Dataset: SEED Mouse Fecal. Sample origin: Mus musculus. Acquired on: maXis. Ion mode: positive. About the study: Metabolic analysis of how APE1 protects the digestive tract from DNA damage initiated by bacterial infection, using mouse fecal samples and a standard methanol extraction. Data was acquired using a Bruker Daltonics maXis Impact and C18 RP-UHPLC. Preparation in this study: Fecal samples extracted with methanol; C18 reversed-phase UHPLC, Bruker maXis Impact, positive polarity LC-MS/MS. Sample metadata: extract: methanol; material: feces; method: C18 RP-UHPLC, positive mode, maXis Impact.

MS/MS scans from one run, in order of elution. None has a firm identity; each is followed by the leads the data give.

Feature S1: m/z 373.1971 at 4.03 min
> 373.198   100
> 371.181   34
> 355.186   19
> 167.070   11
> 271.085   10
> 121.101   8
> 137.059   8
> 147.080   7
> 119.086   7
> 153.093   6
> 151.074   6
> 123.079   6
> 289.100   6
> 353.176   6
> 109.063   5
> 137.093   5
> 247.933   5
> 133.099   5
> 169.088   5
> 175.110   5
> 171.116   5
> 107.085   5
Ion formula C20H30NaO5+; adduct and structure open.

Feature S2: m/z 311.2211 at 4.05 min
> 133.101   100
> 93.069   82 C7H9+
> 95.084   74 C7H11+
> 91.053   72 C7H7+
> 107.084   69 C8H11+
> 147.116   69 C11H15+
> 121.101   68
> 145.101   65
> 135.116   63 C10H15+
> 105.069   63 C8H9+
> 119.085   62 C9H11+
> 81.070   55 C6H9+
> 309.204   51
> 159.117   48 C12H15+
> 173.131   46
> 109.100   46 C8H13+
> 131.085   40 C10H11+
> 147.078   39
> 79.055   38 C6H7+
> 161.095   36 C11H13O+
> 123.080   33 C8H11O+
> 149.095   32 C10H13O+
C18H31O4+; most likely C18H30O4 as [M+H]+. No structure assigned. Estimated probability 0.72.

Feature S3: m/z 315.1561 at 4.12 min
> 145.100   100
> 161.095   84 C11H13O+
> 147.079   71 C10H11O+
> 211.073   60
> 131.085   59 C10H11+
> 209.129   55
> 271.204   54
> 269.190   41
> 169.101   40 C13H13+
> 105.070   39 C8H9+
> 251.179   38
> 133.099   34
> 253.122   34
> 197.132   32 C15H17+
> 183.116   32 C14H15+
> 119.085   29 C9H11+
> 211.146   29 C16H19+
> 147.116   29 C11H15+
> 109.101   28 C8H13+
> 213.126   28 C15H17O+
> 121.102   28
> 117.068   28
Tentative composition C17H24NaO4+. Estimated probability 0.78.

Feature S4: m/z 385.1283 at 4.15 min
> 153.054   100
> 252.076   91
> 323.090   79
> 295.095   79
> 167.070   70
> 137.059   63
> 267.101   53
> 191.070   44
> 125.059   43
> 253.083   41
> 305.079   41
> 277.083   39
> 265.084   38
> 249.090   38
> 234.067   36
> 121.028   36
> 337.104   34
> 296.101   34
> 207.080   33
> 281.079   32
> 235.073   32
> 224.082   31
Probably not a sample metabolite as such: calcium adduct ion, CaC18H26O5Na+. Estimated probability 0.63.

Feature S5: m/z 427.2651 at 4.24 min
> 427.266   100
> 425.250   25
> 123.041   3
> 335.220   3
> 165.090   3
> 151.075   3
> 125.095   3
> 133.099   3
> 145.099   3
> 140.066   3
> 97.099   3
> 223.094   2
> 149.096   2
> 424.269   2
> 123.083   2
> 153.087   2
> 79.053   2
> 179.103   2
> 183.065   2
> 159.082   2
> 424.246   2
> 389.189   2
By mass alone: 151.075 C9H11O2+, 149.096 C10H13O+, 125.095 C8H13O+, 79.053 C6H7+. Candidate ion formulas, none certain: C21H40NaO7+, score 0.13. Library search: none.

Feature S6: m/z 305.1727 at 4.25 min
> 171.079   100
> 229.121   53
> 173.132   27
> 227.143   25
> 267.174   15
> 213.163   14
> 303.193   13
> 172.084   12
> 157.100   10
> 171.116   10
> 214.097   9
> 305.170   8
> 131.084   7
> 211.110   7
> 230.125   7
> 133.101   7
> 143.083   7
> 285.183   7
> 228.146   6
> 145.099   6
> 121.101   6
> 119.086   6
By mass alone: 173.132 C13H17+, 171.116 C13H15+, 157.100 C12H13+, 131.084 C10H11+. Candidate ion formulas, none certain: C18H25O4+, score 0.28. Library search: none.

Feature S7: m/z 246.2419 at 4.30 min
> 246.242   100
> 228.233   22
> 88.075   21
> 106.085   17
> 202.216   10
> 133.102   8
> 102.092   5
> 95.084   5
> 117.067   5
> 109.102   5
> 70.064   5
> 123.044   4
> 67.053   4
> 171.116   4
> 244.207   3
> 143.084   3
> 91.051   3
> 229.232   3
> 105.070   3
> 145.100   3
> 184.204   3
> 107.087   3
Tentative composition C14H32NO2+. This spectrum alone may not be enough to confirm it.

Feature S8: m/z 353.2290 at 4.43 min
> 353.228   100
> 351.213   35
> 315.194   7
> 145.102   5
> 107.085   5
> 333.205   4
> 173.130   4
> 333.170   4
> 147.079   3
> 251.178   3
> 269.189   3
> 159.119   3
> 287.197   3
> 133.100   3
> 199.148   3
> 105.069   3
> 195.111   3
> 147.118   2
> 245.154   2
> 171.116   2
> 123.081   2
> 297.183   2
By mass alone: 171.116 C13H15+, 107.085 C8H11+, 105.069 C8H9+. No formula scored well. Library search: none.
